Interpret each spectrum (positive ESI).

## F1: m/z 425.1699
70.0655 0.87 [C4H8N+] | 72.0811 1.00 [C4H10N+] | 84.0809 0.55 [C5H10N+] | 86.0966 0.80 [C5H12N+] | 116.0707 0.54 [C5H10NO2+] |
187.0390 0.70 [C11H7O3+] | 242.0447 0.38 [C13H8NO4+ (C10H17NO2 lost)] | 309.0753 0.62 [C18H13O5+ (C5H12N2O lost)] | 408.1438 0.50 [C23H22NO6+ (NH3 lost)] | 425.1676 0.55 [C23H25N2O6+ precursor]
Call: Likely formula C23H24N2O6 ([M+H]+, ion C23H25N2O6+). This scan alone may not settle the call. Confidence 0.78. Elutes at 2.1 min.

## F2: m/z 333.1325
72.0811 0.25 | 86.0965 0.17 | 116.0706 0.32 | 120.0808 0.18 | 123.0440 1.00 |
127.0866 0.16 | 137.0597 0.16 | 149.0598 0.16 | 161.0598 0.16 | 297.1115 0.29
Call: Mass differences fit 2 H2O to 297.1115. By mass alone: 120.0808 C8H10N+, 116.0706 C5H10NO2+, 86.0965 C5H12N+, 72.0811 C4H10N+. Often a marker: 120.0808 (phenylalanine immonium), 86.0965 (leucine or isoleucine immonium); isomers are possible. Formula: undetermined. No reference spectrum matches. Elutes at 2.0 min.

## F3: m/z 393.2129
70.0655 0.09 [C4H8N+] | 72.0811 1.00 [C4H10N+] | 84.0810 0.08 [C5H10N+] | 86.0966 0.23 [C5H12N+] | 117.1023 0.28 [C5H13N2O+] |
120.0808 0.11 [C8H10N+] | 166.0864 0.09 [C9H12NO2+] | 185.1650 0.11 [C10H21N2O+] | 211.1079 0.12 [C10H15N2O3+ (C9H14N2O2 lost)] | 228.1344 0.24 [C10H18N3O3+ (C9H11NO2 lost)]
Call: [M+H]+ of C19H28N4O5; probably Val-Gln-Phe, CC(C)C(N)C(=O)NC(CCC(N)=O)C(=O)NC(Cc1ccccc1)C(=O)O or a near isomer. Class: Polypeptides. Confidence 0.74. Elutes at 2.0 min.
Candidates for C19H28N4O5 [M+H]+, with the chance of each: Val-Gln-Phe, CC(C)C(N)C(=O)NC(CCC(N)=O)C(=O)NC(Cc1ccccc1)C(=O)O 0.74; other 0.26

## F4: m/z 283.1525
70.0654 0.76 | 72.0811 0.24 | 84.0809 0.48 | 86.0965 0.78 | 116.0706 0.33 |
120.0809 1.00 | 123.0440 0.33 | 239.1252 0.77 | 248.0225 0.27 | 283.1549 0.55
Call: By mass alone: 120.0809 C8H10N+, 116.0706 C5H10NO2+, 86.0965 C5H12N+, 84.0809 C5H10N+, 72.0811 C4H10N+, 70.0654 C4H8N+. Often a marker: 120.0809 (phenylalanine immonium), 86.0965 (leucine or isoleucine immonium), 84.0809 (lysine or pipecolate immonium); isomers are possible. Formula: undetermined. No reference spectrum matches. Elutes at 2.0 min.

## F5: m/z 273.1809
70.0655 0.05 [C4H8N+] | 86.0966 0.07 [C5H12N+ (C8H13NO4 lost)] | 100.0757 0.06 [C5H10NO+ (C8H15NO3 lost)] | 209.1072 0.07 | 210.1489 0.05 [C12H20NO2+ (CH5NO2 lost)] |
219.1499 0.08 [C13H19N2O+ (3 H2O lost)] | 237.1608 0.05 [C13H21N2O2+ (2 H2O lost)] | 255.1128 0.14 | 255.1703 0.15 [C13H23N2O3+ (H2O lost)] | 273.1808 1.00 [C13H25N2O4+ precursor]
Call: Ion formula probably C13H25N2O4+. This scan alone may not settle the call. Confidence 0.76. Elutes at 2.0 min.

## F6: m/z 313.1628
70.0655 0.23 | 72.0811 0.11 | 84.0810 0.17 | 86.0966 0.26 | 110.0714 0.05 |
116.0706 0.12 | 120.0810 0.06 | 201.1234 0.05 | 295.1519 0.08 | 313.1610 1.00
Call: Mass differences fit H2O to 295.1519. By mass alone: 120.0810 C8H10N+, 116.0706 C5H10NO2+, 86.0966 C5H12N+, 84.0810 C5H10N+, 72.0811 C4H10N+, 70.0655 C4H8N+. Often a marker: 120.0810 (phenylalanine immonium), 86.0966 (leucine or isoleucine immonium), 84.0810 (lysine or pipecolate immonium); isomers are possible. Formula: undetermined. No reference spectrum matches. Elutes at 2.1 min.

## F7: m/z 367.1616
70.0647 0.09 [C4H8N+] | 84.0809 0.13 [C5H10N+] | 86.0966 0.15 [C5H12N+] | 120.0808 0.05 [C8H10N+] | 147.0917 0.20 [C9H11N2+] |
182.0813 0.26 [C9H12NO3+ (C7H11N3O3 lost)] | 281.1493 1.00 [C14H21N2O4+ (C2H2N2O2 lost)] | 282.1524 0.19 | 350.1346 0.27 [C16H20N3O6+ (NH3 lost)] | 351.1382 0.06
Call: Ion formula probably C16H23N4O6+. This scan alone may not settle the call. Confidence 0.77. Elutes at 1.8 min.

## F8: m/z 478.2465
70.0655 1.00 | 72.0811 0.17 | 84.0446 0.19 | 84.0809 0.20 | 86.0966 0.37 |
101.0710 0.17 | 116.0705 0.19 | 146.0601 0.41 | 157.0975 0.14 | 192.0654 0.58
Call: By mass alone: 116.0705 C5H10NO2+, 101.0710 C4H9N2O+, 86.0966 C5H12N+, 84.0809 C5H10N+, 84.0446 C4H6NO+, 72.0811 C4H10N+, 70.0655 C4H8N+. Often a marker: 86.0966 (leucine or isoleucine immonium), 84.0809 (lysine or pipecolate immonium), 84.0446 (glutamate or glutamine fragment); isomers are possible. Formula: undetermined. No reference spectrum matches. Elutes at 2.0 min.

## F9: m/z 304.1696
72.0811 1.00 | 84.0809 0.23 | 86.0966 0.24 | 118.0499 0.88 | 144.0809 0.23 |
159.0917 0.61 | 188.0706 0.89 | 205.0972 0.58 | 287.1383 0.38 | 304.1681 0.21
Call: By mass alone: 144.0809 C10H10N+, 118.0499 C4H8NO3+, 86.0966 C5H12N+, 84.0809 C5H10N+, 72.0811 C4H10N+. Often a marker: 86.0966 (leucine or isoleucine immonium), 84.0809 (lysine or pipecolate immonium); isomers are possible. Formula: undetermined. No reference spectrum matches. Elutes at 1.9 min.

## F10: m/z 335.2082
70.0655 0.19 [C4H8N+] | 84.0809 0.13 [C5H10N+] | 86.0966 0.15 [C5H12N+] | 116.0706 0.39 [C5H10NO2+] | 120.0808 0.33 [C8H10N+] |
191.1178 0.13 [C11H15N2O+ (C6H12N2O2 lost)] | 274.1911 0.21 [C16H24N3O+ (CH3NO2 lost)] | 289.2019 0.82 [C16H25N4O+ (CH2O2 lost)] | 290.2086 0.14 [C16H26N4O+•] | 335.2076 1.00 [C17H27N4O3+ precursor]
Call: Ion formula probably C17H27N4O3+. This scan alone may not settle the call. Confidence 0.78. Elutes at 1.9 min.

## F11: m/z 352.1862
60.0449 0.12 [C2H6NO+] | 70.0655 0.09 [C4H8N+] | 72.0811 0.81 [C4H10N+] | 84.0809 0.11 [C5H10N+] | 86.0966 0.14 [C5H12N+] |
120.0808 0.32 [C8H10N+] | 159.1130 1.00 [C7H15N2O2+ (C10H11NO3 lost)] | 166.0864 0.44 [C9H12NO2+ (C8H14N2O3 lost)] | 187.1078 0.40 [C8H15N2O3+ (C9H11NO2 lost)] | 253.1182 0.25 [C12H17N2O4+ (C5H9NO lost)]
Call: Tentatively Val-Ser-Phe, CC(C)C(N)C(=O)NC(CO)C(=O)NC(Cc1ccccc1)C(=O)O or a related isomer (C17H25N3O5, [M+H]+). Class: Polypeptides. Confidence 0.68. Elutes at 2.0 min.
Candidates for C17H25N3O5 [M+H]+, with the chance of each: Val-Ser-Phe, CC(C)C(N)C(=O)NC(CO)C(=O)NC(Cc1ccccc1)C(=O)O 0.68; Ser-Val-Phe, CC(C)C(NC(=O)C(N)CO)C(=O)NC(Cc1ccccc1)C(=O)O 0.04; other 0.28

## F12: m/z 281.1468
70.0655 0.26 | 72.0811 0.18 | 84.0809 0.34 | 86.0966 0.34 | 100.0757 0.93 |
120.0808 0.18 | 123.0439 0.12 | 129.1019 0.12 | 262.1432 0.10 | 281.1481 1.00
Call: By mass alone: 86.0966 C5H12N+, 84.0809 C5H10N+, 72.0811 C4H10N+, 70.0655 C4H8N+. Often a marker: 86.0966 (leucine or isoleucine immonium), 84.0809 (lysine or pipecolate immonium), 70.0655 (proline immonium); isomers are possible. Formula candidates: C12H22N2NaO4+ 0.09. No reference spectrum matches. Elutes at 1.8 min.

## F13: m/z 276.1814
70.0655 0.33 [C4H8N+] | 72.0811 0.16 [C4H10N+] | 84.0809 0.26 [C5H10N+ (C8H16O5 lost)] | 86.0966 0.41 [C5H12N+ (C8H14O5 lost)] | 120.0808 0.13 [C8H10N+ (C5H16O5 lost)] |
144.0811 0.13 [C10H10N+ (C3H16O5 lost)] | 188.0706 0.27 | 216.1597 1.00 [C11H22NO3+ (C2H4O2 lost)] | 217.1631 0.14 | 276.1805 0.53 [C13H26NO5+ precursor]
Call: Likely formula C13H25NO5 ([M+H]+, ion C13H26NO5+). Confidence 0.84. Elutes at 1.8 min.

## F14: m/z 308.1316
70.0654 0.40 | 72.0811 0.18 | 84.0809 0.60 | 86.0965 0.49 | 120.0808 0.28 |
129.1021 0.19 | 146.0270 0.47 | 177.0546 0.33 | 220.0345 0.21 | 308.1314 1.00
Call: Formula candidates: C16H22NO3S+ 0.89. Top candidate: [M+H]+ of C16H21NO3S. Assuming C16H22NO3S+: main product ions: 177.0546 C10H9O3+, 146.0270 C5H8NO2S+, 120.0808 C8H10N+, 86.0965 C5H12N+, 84.0809 C5H10N+, 72.0811 C4H10N+, 70.0654 C4H8N+. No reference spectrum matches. Elutes at 1.9 min.

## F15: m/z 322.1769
70.0655 0.28 [C4H8N+] | 72.0811 1.00 [C4H10N+] | 84.0809 0.38 [C5H10N+] | 86.0965 0.42 [C5H12N+] | 120.0808 0.44 [C8H10N+] |
129.1021 0.19 [C6H13N2O+ (C10H11NO3 lost)] | 164.1070 0.49 [C10H14NO+ (C6H10N2O3 lost)] | 166.0864 0.48 [C9H12NO2+ (C7H12N2O2 lost)] | 223.1079 0.29 [C11H15N2O3+ (C5H9NO lost)] | 322.1756 0.19 [C16H24N3O4+ precursor]
Call: Likely formula C16H23N3O4 ([M+H]+, ion C16H24N3O4+). This scan alone may not settle the call. Confidence 0.80. Elutes at 2.0 min.

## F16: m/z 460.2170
70.0655 0.73 [C4H8N+] | 72.0811 0.64 [C4H10N+] | 84.0809 0.55 [C5H10N+] | 86.0965 1.00 [C5H12N+] | 116.0706 0.44 [C5H10NO2+] |
123.1169 0.27 [C9H15+] | 129.1023 0.20 [C6H13N2O+] | 202.1072 0.54 [C9H16NO4+] | 260.1128 0.50 [C12H17N2NaO3+•] | 460.2185 0.29 [C25H31N3NaO4+ precursor]
Call: Ion formula probably C25H31N3NaO4+. This scan alone may not settle the call. Confidence 0.74. Elutes at 1.9 min.
Candidates for C25H31N3O4 [M+Na]+, with the chance of each: Dicoumaroyl Spermidine, O=C(C=Cc1ccc(O)cc1)NCCCCNCCCNC(=O)C=Cc1ccc(O)cc1 0.09; O=C1CC(c2ccc(O)cc2)NCCCN(C(=O)C=Cc2ccc(O)cc2)CCCCN1 0.08; Lunarine, O=C1CCC23C=CC(=O)NCCCCNCCCNC(=O)C=Cc4ccc(c2c4)OC3C1 0.05; other 0.78

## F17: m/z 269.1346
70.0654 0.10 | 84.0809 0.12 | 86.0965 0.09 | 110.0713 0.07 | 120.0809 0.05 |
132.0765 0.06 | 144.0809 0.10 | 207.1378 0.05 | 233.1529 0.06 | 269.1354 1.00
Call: By mass alone: 70.0654 C4H8N+. Often a marker: 70.0654 (proline immonium); isomers are possible. Formula: undetermined. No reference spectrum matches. Elutes at 2.1 min.

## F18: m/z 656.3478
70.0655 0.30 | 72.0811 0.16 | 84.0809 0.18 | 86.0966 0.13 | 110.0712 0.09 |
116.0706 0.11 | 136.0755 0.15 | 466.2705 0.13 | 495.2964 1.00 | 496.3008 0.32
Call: By mass alone: 116.0706 C5H10NO2+, 86.0966 C5H12N+, 84.0809 C5H10N+, 72.0811 C4H10N+, 70.0655 C4H8N+. Often a marker: 84.0809 (lysine or pipecolate immonium), 70.0655 (proline immonium); isomers are possible. Formula: undetermined. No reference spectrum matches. Elutes at 2.0 min.

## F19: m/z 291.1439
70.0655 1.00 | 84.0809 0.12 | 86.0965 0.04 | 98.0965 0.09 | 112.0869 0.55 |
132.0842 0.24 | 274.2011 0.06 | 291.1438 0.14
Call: By mass alone: 98.0965 C6H12N+, 84.0809 C5H10N+, 70.0655 C4H8N+. Often a marker: 70.0655 (proline immonium); isomers are possible. Formula: undetermined. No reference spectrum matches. Elutes at 1.9 min.

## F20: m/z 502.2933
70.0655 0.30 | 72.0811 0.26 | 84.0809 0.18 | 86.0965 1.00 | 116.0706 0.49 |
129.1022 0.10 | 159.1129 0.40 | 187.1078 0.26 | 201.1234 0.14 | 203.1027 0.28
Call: By mass alone: 116.0706 C5H10NO2+, 86.0965 C5H12N+, 84.0809 C5H10N+, 72.0811 C4H10N+, 70.0655 C4H8N+. Often a marker: 86.0965 (leucine or isoleucine immonium), 84.0809 (lysine or pipecolate immonium), 70.0655 (proline immonium); isomers are possible. Formula candidates: C24H44N3O6S+ 0.10. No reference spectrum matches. Elutes at 1.9 min.

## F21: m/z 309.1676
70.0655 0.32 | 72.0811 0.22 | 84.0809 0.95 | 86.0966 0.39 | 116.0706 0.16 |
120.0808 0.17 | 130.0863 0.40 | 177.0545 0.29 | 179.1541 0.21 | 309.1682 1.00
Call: By mass alone: 120.0808 C8H10N+, 116.0706 C5H10NO2+, 86.0966 C5H12N+, 84.0809 C5H10N+, 72.0811 C4H10N+, 70.0655 C4H8N+. Often a marker: 120.0808 (phenylalanine immonium), 86.0966 (leucine or isoleucine immonium), 84.0809 (lysine or pipecolate immonium); isomers are possible. Formula: undetermined. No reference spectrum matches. Elutes at 2.0 min.

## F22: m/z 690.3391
70.0655 0.31 [C4H8N+] | 86.0966 0.07 [C5H12N+] | 112.0756 0.04 [C6H10NO+] | 116.0707 0.15 [C5H10NO2+] | 212.0740 0.05 [C10H14NO2S+] |
213.1235 1.00 [C10H17N2O3+] | 214.1269 0.09 | 301.1205 0.04 | 311.1060 0.05 | 329.1167 0.07
Call: Likely formula C30H51N5O11S ([M+H]+, ion C30H52N5O11S+). Confidence 0.88. Elutes at 2.1 min.
Candidates for C30H51N5O11S [M+H]+, with the chance of each: CSCCC(NCC(=O)C(O)C(O)C(O)CO)C(=O)NC(C)C(=O)NC(CC(C)C)C(=O)N1CCCC1C(=O)N1CCCC1C(=O)O (in silico) 0.20; other 0.80

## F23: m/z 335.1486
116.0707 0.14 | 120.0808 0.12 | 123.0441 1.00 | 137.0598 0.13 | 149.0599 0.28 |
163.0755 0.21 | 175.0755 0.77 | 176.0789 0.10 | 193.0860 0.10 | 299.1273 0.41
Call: Mass differences fit 2 H2O to 299.1273. By mass alone: 120.0808 C8H10N+, 116.0707 C5H10NO2+. Formula: undetermined. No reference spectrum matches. Elutes at 2.0 min.

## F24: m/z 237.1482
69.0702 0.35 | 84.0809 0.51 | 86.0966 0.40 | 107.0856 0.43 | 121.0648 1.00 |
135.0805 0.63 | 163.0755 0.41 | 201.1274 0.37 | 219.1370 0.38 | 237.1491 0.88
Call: Mass differences fit H2O to 219.1370, 2 H2O to 201.1274. By mass alone: 107.0856 C8H11+, 86.0966 C5H12N+, 84.0809 C5H10N+, 69.0702 C5H9+. Often a marker: 86.0966 (leucine or isoleucine immonium), 84.0809 (lysine or pipecolate immonium); isomers are possible. Formula: undetermined. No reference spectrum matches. Elutes at 1.9 min.

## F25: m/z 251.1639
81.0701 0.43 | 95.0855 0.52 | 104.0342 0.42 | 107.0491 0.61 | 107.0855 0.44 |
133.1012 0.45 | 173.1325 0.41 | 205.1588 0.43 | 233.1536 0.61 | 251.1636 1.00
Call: Mass differences fit H2O to 233.1536, CH2O2 to 205.1588. By mass alone: 173.1325 C13H17+, 107.0855 C8H11+, 95.0855 C7H11+, 81.0701 C6H9+. Formula: undetermined. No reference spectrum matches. Elutes at 2.0 min.

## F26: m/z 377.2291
70.0654 0.33 [C4H8N+] | 84.0809 0.17 [C5H10N+] | 86.0965 0.53 [C5H12N+] | 120.0806 0.16 [C8H10N+] | 164.1070 0.44 [C10H14NO+] |
166.1226 0.16 [C10H16NO+] | 200.1280 0.61 [C10H18NO3+ (C7H15NO4 lost)] | 295.0956 0.19 | 323.1961 1.00 [C17H27N2O4+ (3 H2O lost)] | 324.1994 0.22
Call: Likely formula C17H32N2O7 ([M+H]+, ion C17H33N2O7+). Confidence 0.88. Elutes at 1.9 min.

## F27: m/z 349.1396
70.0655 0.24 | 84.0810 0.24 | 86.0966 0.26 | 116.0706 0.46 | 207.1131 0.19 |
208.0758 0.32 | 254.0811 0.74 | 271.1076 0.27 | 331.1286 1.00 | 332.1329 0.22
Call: Mass differences fit H2O to 331.1286. Formula candidates: C17H21N2O6+ 0.86. Top candidate: [M+H]+ of C17H20N2O6. Assuming C17H21N2O6+: assigned ions: 331.1286 C17H19N2O5+, 271.1076 C15H15N2O3+, 254.0811 C15H12NO3+, 208.0758 C14H10NO+, 207.1131 C11H15N2O2+, 116.0706 C5H10NO2+, 86.0966 C5H12N+, 84.0810 C5H10N+, 70.0655 C4H8N+. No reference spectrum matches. Elutes at 2.0 min.

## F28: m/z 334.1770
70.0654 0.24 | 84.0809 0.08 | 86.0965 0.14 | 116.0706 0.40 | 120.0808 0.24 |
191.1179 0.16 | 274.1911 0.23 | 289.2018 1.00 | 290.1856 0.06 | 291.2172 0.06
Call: Ion formula probably C14H28N3O4S+. This scan alone may not settle the call. Elutes at 1.9 min.

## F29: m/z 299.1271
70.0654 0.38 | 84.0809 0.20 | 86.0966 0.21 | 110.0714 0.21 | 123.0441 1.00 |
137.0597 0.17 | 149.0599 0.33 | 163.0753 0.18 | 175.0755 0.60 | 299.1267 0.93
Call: By mass alone: 86.0966 C5H12N+, 84.0809 C5H10N+, 70.0654 C4H8N+. Often a marker: 86.0966 (leucine or isoleucine immonium), 84.0809 (lysine or pipecolate immonium), 70.0654 (proline immonium); isomers are possible. Formula: undetermined. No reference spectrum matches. Elutes at 2.0 min.

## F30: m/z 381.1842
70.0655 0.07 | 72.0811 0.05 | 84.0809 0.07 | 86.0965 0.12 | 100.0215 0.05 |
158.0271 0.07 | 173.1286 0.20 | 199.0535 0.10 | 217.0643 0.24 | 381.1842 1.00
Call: By mass alone: 86.0965 C5H12N+, 84.0809 C5H10N+, 72.0811 C4H10N+, 70.0655 C4H8N+. Often a marker: 86.0965 (leucine or isoleucine immonium), 84.0809 (lysine or pipecolate immonium), 70.0655 (proline immonium); isomers are possible. Formula candidates: C19H29N2O4S+ 0.24. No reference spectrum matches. Elutes at 1.8 min.

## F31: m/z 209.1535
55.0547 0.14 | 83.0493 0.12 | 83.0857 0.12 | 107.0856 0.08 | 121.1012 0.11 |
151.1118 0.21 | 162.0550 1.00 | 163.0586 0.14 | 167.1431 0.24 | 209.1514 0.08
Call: Likely formula C13H20O2 ([M+H]+, ion C13H21O2+). Elutes at 1.8 min.

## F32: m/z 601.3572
70.0655 0.30 [C4H8N+] | 72.0811 0.16 [C4H10N+] | 74.0603 0.07 [C3H8NO+] | 86.0966 0.04 [C5H12N+] | 116.0706 0.13 [C5H10NO2+] |
209.0921 0.07 [C10H13N2O3+] | 213.1235 1.00 [C10H17N2O3+] | 214.1268 0.09 | 227.1023 0.10 | 326.1707 0.06 [C15H24N3O5+]
Call: Ion formula probably C27H49N6O9+. Confidence 0.88. Elutes at 1.8 min.

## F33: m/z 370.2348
70.0655 0.12 [C4H8N+] | 72.0811 0.06 [C4H10N+] | 84.0809 0.11 [C5H10N+] | 86.0966 0.11 [C5H12N+] | 95.0604 0.06 [C5H7N2+] |
110.0713 0.47 [C5H8N3+] | 116.0706 0.07 [C5H10NO2+] | 156.0769 0.23 [C6H10N3O2+] | 324.2279 0.22 [C17H30N3O3+ (CH2O2 lost)] | 370.2341 1.00 [C18H32N3O5+ precursor]
Call: Ion formula probably C18H32N3O5+. This scan alone may not settle the call. Confidence 0.79. Elutes at 2.1 min.

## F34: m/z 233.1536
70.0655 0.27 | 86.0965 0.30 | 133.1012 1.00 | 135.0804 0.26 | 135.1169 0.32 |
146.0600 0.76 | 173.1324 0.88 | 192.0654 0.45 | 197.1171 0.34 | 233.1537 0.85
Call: Mass differences fit C2H4O2 to 173.1324. By mass alone: 173.1324 C13H17+, 135.1169 C10H15+, 86.0965 C5H12N+, 70.0655 C4H8N+. Often a marker: 86.0965 (leucine or isoleucine immonium), 70.0655 (proline immonium); isomers are possible. Formula: undetermined. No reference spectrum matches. Elutes at 2.0 min.

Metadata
Source: Mus musculus
MS platform: Q Exactive
Preparation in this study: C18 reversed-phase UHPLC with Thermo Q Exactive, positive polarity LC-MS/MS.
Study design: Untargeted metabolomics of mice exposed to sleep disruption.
Treatment: sleep disruption (group not specified)
Method: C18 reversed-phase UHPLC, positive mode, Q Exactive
Strain: C57BL/6N
Project: ONR MouseStudy
Keywords: Sleep disruption
